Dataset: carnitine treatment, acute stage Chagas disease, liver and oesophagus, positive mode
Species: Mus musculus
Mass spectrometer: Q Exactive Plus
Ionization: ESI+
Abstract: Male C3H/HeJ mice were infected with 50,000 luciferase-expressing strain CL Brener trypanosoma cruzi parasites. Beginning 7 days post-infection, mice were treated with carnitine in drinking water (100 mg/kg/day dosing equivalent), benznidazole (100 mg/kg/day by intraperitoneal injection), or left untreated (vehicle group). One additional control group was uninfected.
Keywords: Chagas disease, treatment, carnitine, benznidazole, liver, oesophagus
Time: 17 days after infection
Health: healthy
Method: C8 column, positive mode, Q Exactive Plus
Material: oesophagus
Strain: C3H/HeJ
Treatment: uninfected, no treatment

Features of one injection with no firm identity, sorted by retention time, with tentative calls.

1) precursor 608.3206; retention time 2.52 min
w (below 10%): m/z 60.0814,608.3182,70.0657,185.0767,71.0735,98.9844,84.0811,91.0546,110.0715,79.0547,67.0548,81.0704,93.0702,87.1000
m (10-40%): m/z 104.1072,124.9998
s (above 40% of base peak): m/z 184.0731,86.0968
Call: By mass alone: 104.1072 C5H14NO+, 86.0968 C5H12N+, 60.0814 C3H10N+.

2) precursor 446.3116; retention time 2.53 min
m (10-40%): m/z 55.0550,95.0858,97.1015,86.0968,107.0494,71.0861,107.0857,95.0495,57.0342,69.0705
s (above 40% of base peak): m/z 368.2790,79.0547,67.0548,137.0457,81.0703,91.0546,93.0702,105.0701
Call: Formula candidates: C23H44NO7+ (score 0.52, explains 94%). If C23H44NO7+: assigned ions: 368.2790 C21H38NO4+, 137.0457 C4H9O5+, 107.0857 C8H11+, 107.0494 C7H7O+, 105.0701 C8H9+, 97.1015 C7H13+, 95.0858 C7H11+, 95.0495 C6H7O+, 93.0702 C7H9+, 91.0546 C7H7+, 86.0968 C5H12N+, 81.0703 C6H9+, 79.0547 C6H7+, 71.0861 C5H11+, 69.0705 C5H9+, 67.0548 C5H7+, 57.0342 C3H5O+, 55.0550 C4H7+.

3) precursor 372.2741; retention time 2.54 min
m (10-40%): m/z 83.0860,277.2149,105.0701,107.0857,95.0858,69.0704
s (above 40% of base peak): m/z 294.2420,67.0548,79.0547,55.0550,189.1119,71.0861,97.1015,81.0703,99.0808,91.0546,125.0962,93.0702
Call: C20H38NO5+; most likely C20H34O5 as [M+NH4]+. No structure assigned.
Assigned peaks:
  55.0550 C4H7+
  67.0548 C5H7+
  69.0704 C5H9+
  71.0861 C5H11+
  79.0547 C6H7+
  81.0703 C6H9+
  83.0860 C6H11+
  91.0546 C7H7+
  93.0702 C7H9+
  95.0858 C7H11+
  97.1015 C7H13+
  99.0808 C6H11O+
  105.0701 C8H9+
  107.0857 C8H11+
  125.0962 C8H13O+
  189.1119 C9H17O4+

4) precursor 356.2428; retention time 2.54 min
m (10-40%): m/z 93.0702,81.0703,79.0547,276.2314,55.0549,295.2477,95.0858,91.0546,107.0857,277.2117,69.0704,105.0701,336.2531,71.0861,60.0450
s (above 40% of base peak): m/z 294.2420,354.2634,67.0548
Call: The ion is C19H34NO5+.
Assigned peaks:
  55.0549 C4H7+
  60.0450 C2H6NO+
  67.0548 C5H7+
  69.0704 C5H9+
  71.0861 C5H11+
  79.0547 C6H7+
  81.0703 C6H9+
  91.0546 C7H7+
  93.0702 C7H9+
  95.0858 C7H11+
  105.0701 C8H9+
  107.0857 C8H11+

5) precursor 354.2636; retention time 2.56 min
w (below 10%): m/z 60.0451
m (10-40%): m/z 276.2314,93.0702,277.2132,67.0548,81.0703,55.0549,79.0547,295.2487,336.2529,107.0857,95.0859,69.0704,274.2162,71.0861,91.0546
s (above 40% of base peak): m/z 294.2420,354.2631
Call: The ion is C20H36NO4+.
Assigned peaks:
  55.0549 C4H7+
  60.0451 C2H6NO+
  67.0548 C5H7+
  69.0704 C5H9+
  71.0861 C5H11+
  79.0547 C6H7+
  81.0703 C6H9+
  91.0546 C7H7+
  93.0702 C7H9+
  95.0859 C7H11+
  107.0857 C8H11+
  274.2162 C18H28NO+
  336.2529 C20H34NO3+
  354.2631 precursor

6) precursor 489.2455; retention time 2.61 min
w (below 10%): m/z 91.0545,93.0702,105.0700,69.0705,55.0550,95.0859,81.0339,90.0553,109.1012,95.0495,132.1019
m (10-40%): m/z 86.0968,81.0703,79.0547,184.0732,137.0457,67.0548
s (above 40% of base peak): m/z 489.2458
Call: By mass alone: 109.1012 C8H13+, 105.0700 C8H9+, 95.0859 C7H11+, 95.0495 C6H7O+, 93.0702 C7H9+, 91.0545 C7H7+, 90.0553 C3H8NO2+, 86.0968 C5H12N+, 81.0703 C6H9+, 81.0339 C5H5O+, 79.0547 C6H7+, 69.0705 C5H9+, 67.0548 C5H7+, 55.0550 C4H7+.

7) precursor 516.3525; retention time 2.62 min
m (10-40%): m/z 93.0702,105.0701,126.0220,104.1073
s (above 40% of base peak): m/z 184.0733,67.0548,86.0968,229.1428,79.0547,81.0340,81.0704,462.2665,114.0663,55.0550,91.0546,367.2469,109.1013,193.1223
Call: By mass alone: 114.0663 C4H8N3O+, 109.1013 C8H13+, 105.0701 C8H9+, 104.1073 C5H14NO+, 93.0702 C7H9+, 91.0546 C7H7+, 86.0968 C5H12N+, 81.0704 C6H9+, 81.0340 C5H5O+, 79.0547 C6H7+, 67.0548 C5H7+, 55.0550 C4H7+.

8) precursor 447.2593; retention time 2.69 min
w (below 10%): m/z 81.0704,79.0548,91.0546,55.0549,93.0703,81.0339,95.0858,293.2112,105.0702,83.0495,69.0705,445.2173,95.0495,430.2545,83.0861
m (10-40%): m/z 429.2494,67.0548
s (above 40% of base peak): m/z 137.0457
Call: Formula candidates: C23H35N4O5+ (score 0.60, explains 90%); C23H43O4S2+ (score 0.39, explains 93%). If right, neutral C23H34N4O5, [M+H]+. If C23H35N4O5+: main product ions: 429.2494 C23H33N4O4+, 293.2112 C18H29O3+, 105.0702 C8H9+, 95.0858 C7H11+, 95.0495 C6H7O+, 93.0703 C7H9+, 91.0546 C7H7+, 83.0495 C5H7O+, 81.0704 C6H9+, 81.0339 C5H5O+, 79.0548 C6H7+, 69.0705 C5H9+, 67.0548 C5H7+, 55.0549 C4H7+. Losses from the precursor: H2O to 429.2494.

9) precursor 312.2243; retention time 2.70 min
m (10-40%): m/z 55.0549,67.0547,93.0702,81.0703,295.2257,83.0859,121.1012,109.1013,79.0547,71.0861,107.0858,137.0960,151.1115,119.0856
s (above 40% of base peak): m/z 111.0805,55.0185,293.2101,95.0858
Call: By mass alone: 111.0805 C7H11O+, 109.1013 C8H13+, 107.0858 C8H11+, 95.0858 C7H11+, 93.0702 C7H9+, 83.0859 C6H11+, 81.0703 C6H9+, 79.0547 C6H7+, 71.0861 C5H11+, 67.0547 C5H7+, 55.0549 C4H7+, 55.0185 C3H3O+.

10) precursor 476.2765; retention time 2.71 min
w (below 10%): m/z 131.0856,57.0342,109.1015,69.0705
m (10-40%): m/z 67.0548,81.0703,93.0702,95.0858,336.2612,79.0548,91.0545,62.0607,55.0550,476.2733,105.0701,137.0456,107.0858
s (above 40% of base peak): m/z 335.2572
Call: The ion is C23H43NO7P+. Likely class: Glycerophospholipids.
Assigned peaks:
  55.0550 C4H7+
  57.0342 C3H5O+
  62.0607 C2H8NO+
  67.0548 C5H7+
  69.0705 C5H9+
  79.0548 C6H7+
  81.0703 C6H9+
  91.0545 C7H7+
  93.0702 C7H9+
  95.0858 C7H11+
  105.0701 C8H9+
  107.0858 C8H11+
  109.1015 C8H13+
  131.0856 C10H11+
  476.2733 precursor

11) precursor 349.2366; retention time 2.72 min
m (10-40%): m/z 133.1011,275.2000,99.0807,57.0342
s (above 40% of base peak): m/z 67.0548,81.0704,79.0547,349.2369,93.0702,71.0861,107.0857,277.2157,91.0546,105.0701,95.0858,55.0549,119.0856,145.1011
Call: Ion formula probably C19H34NaO4+.
Assigned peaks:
  55.0549 C4H7+
  57.0342 C3H5O+
  67.0548 C5H7+
  71.0861 C5H11+
  79.0547 C6H7+
  81.0704 C6H9+
  91.0546 C7H7+
  93.0702 C7H9+
  95.0858 C7H11+
  99.0807 C6H11O+
  105.0701 C8H9+
  107.0857 C8H11+
  119.0856 C9H11+
  133.1011 C10H13+
  145.1011 C11H13+
  349.2369 precursor

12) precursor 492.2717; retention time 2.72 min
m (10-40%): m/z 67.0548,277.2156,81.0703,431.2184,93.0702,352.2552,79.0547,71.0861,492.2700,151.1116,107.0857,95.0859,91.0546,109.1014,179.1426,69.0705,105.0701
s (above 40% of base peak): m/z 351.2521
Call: Ion formula probably C23H43NO8P+. Likely class: Glycerophospholipids.
Assigned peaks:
  67.0548 C5H7+
  69.0705 C5H9+
  71.0861 C5H11+
  79.0547 C6H7+
  81.0703 C6H9+
  91.0546 C7H7+
  93.0702 C7H9+
  95.0859 C7H11+
  105.0701 C8H9+
  107.0857 C8H11+
  109.1014 C8H13+
  151.1116 C10H15O+
  179.1426 C12H19O+
  277.2156 C18H29O2+
  431.2184 C21H36O7P+
  492.2700 precursor

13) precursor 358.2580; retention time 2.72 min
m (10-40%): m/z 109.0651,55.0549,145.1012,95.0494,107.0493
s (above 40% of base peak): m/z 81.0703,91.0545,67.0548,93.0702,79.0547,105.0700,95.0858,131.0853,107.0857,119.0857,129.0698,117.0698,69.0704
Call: C19H36NO5+; most likely C19H32O5 as [M+NH4]+. No structure assigned.
Assigned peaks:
  55.0549 C4H7+
  67.0548 C5H7+
  69.0704 C5H9+
  79.0547 C6H7+
  81.0703 C6H9+
  91.0545 C7H7+
  93.0702 C7H9+
  95.0494 C6H7O+
  95.0858 C7H11+
  105.0700 C8H9+
  107.0493 C7H7O+
  107.0857 C8H11+
  109.0651 C7H9O+
  117.0698 C9H9+
  119.0857 C9H11+
  129.0698 C10H9+
  131.0853 C10H11+
  145.1012 C11H13+

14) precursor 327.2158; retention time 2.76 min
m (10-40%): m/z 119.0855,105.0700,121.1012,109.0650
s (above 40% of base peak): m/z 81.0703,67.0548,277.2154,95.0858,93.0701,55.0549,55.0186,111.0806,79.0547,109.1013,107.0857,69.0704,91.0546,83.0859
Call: C18H31O5+; most likely C18H30O5 as [M+H]+. No structure assigned.
Assigned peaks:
  55.0186 C3H3O+
  55.0549 C4H7+
  67.0548 C5H7+
  69.0704 C5H9+
  79.0547 C6H7+
  81.0703 C6H9+
  83.0859 C6H11+
  91.0546 C7H7+
  93.0701 C7H9+
  95.0858 C7H11+
  105.0700 C8H9+
  107.0857 C8H11+
  109.0650 C7H9O+
  109.1013 C8H13+
  111.0806 C7H11O+
  119.0855 C9H11+

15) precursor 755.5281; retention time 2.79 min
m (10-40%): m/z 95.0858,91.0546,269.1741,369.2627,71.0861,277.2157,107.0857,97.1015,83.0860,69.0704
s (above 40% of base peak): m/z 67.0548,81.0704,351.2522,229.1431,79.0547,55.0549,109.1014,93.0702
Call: Ion formula probably C42H75O11+. Another ion of the same compound would help confirm this.
Assigned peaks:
  55.0549 C4H7+
  67.0548 C5H7+
  69.0704 C5H9+
  71.0861 C5H11+
  79.0547 C6H7+
  81.0704 C6H9+
  83.0860 C6H11+
  91.0546 C7H7+
  93.0702 C7H9+
  95.0858 C7H11+
  97.1015 C7H13+
  107.0857 C8H11+
  109.1014 C8H13+
  229.1431 C12H21O4+
  277.2157 C18H29O2+
  351.2522 C21H35O4+
  369.2627 C21H37O5+

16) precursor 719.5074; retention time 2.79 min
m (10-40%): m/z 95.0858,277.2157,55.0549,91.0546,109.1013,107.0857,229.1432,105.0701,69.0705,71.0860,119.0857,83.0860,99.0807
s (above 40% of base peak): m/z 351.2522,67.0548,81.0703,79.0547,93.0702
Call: Ion formula probably C42H71O9+. Another ion of the same compound would help confirm this.
Assigned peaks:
  55.0549 C4H7+
  67.0548 C5H7+
  69.0705 C5H9+
  71.0860 C5H11+
  79.0547 C6H7+
  81.0703 C6H9+
  83.0860 C6H11+
  91.0546 C7H7+
  93.0702 C7H9+
  95.0858 C7H11+
  99.0807 C6H11O+
  105.0701 C8H9+
  107.0857 C8H11+
  109.1013 C8H13+
  119.0857 C9H11+
  229.1432 C12H21O4+
  277.2157 C18H29O2+
  351.2522 C21H35O4+

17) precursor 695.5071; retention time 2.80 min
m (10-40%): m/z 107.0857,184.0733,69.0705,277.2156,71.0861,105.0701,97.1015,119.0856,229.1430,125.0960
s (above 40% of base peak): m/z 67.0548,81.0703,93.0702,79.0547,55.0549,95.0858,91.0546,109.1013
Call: By mass alone: 119.0856 C9H11+, 109.1013 C8H13+, 107.0857 C8H11+, 105.0701 C8H9+, 97.1015 C7H13+, 95.0858 C7H11+, 93.0702 C7H9+, 91.0546 C7H7+, 81.0703 C6H9+, 79.0547 C6H7+, 71.0861 C5H11+, 69.0705 C5H9+, 67.0548 C5H7+, 55.0549 C4H7+.

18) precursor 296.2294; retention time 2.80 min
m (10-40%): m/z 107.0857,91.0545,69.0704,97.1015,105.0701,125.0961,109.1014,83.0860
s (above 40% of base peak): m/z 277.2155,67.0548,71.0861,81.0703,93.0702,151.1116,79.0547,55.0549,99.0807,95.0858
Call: The ion is C18H31O3+. What was isolated is the M+1 isotope of that ion.

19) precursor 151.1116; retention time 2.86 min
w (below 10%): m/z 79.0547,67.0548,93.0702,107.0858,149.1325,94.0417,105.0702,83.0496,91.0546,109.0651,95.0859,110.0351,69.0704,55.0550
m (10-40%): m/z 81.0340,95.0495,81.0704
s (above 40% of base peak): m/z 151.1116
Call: Tentatively (5-pentylfuran-2-yl)methanol, CCCCCc1ccc(CO)o1 or a related isomer (C10H16O2, [M+H-H2O]+).
Assigned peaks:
  55.0550 C4H7+
  67.0548 C5H7+
  69.0704 C5H9+
  79.0547 C6H7+
  81.0340 C5H5O+
  81.0704 C6H9+
  83.0496 C5H7O+
  91.0546 C7H7+
  93.0702 C7H9+
  94.0417 C6H6O+•
  95.0495 C6H7O+
  95.0859 C7H11+
  105.0702 C8H9+
  107.0858 C8H11+
  109.0651 C7H9O+
  151.1116 precursor
Chance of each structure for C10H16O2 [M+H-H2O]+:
  (5-pentylfuran-2-yl)methanol, CCCCCc1ccc(CO)o1, p=0.36
  something else, p=0.64

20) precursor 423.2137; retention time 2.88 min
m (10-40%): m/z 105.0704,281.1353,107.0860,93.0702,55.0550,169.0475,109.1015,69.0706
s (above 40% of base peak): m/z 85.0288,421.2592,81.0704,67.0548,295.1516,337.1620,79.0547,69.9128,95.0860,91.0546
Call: By mass alone: 109.1015 C8H13+, 107.0860 C8H11+, 105.0704 C8H9+, 95.0860 C7H11+, 93.0702 C7H9+, 91.0546 C7H7+, 85.0288 C4H5O2+, 81.0704 C6H9+, 79.0547 C6H7+, 69.0706 C5H9+, 67.0548 C5H7+, 55.0550 C4H7+.

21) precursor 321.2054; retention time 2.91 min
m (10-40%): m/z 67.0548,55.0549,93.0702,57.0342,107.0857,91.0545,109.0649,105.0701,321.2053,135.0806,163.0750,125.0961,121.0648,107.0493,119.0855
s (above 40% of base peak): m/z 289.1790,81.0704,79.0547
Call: The ion is C19H29O4+.
Assigned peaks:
  55.0549 C4H7+
  57.0342 C3H5O+
  67.0548 C5H7+
  79.0547 C6H7+
  81.0704 C6H9+
  91.0545 C7H7+
  93.0702 C7H9+
  105.0701 C8H9+
  107.0493 C7H7O+
  107.0857 C8H11+
  109.0649 C7H9O+
  119.0855 C9H11+
  121.0648 C8H9O+
  125.0961 C8H13O+
  135.0806 C9H11O+
  163.0750 C10H11O2+
  321.2053 precursor

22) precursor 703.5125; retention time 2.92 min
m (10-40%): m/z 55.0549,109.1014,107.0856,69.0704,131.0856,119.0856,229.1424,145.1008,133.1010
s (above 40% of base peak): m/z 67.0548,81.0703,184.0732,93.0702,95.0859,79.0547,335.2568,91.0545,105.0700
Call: By mass alone: 145.1008 C11H13+, 133.1010 C10H13+, 131.0856 C10H11+, 119.0856 C9H11+, 109.1014 C8H13+, 107.0856 C8H11+, 105.0700 C8H9+, 95.0859 C7H11+, 93.0702 C7H9+, 91.0545 C7H7+, 81.0703 C6H9+, 79.0547 C6H7+, 69.0704 C5H9+, 67.0548 C5H7+, 55.0549 C4H7+.

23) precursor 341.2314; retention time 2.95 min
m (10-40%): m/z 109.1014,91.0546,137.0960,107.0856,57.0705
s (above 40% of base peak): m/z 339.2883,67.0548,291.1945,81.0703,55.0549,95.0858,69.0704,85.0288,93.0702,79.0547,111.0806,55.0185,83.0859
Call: C19H33O5+; most likely C19H32O5 as [M+H]+. No structure assigned.
Assigned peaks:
  55.0185 C3H3O+
  55.0549 C4H7+
  57.0705 C4H9+
  67.0548 C5H7+
  69.0704 C5H9+
  79.0547 C6H7+
  81.0703 C6H9+
  83.0859 C6H11+
  85.0288 C4H5O2+
  91.0546 C7H7+
  93.0702 C7H9+
  95.0858 C7H11+
  107.0856 C8H11+
  109.1014 C8H13+
  111.0806 C7H11O+
  137.0960 C9H13O+

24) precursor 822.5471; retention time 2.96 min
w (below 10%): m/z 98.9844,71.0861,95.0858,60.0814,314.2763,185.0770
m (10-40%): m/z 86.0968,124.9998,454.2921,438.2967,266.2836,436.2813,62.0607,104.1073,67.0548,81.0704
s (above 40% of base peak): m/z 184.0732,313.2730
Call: By mass alone: 104.1073 C5H14NO+, 95.0858 C7H11+, 86.0968 C5H12N+, 81.0704 C6H9+, 71.0861 C5H11+, 67.0548 C5H7+, 62.0607 C2H8NO+, 60.0814 C3H10N+.

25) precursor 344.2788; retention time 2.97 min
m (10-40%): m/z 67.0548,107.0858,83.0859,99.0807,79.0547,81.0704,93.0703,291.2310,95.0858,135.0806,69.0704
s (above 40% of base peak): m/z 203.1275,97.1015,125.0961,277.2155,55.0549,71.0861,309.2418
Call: C19H38NO4+; most likely C19H34O4 as [M+NH4]+. No structure assigned. Likely class: Fatty Acyls.
Assigned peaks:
  55.0549 C4H7+
  67.0548 C5H7+
  69.0704 C5H9+
  71.0861 C5H11+
  79.0547 C6H7+
  81.0704 C6H9+
  83.0859 C6H11+
  93.0703 C7H9+
  95.0858 C7H11+
  97.1015 C7H13+
  99.0807 C6H11O+
  107.0858 C8H11+
  125.0961 C8H13O+
  135.0806 C9H11O+
  203.1275 C10H19O4+
  309.2418 C19H33O3+
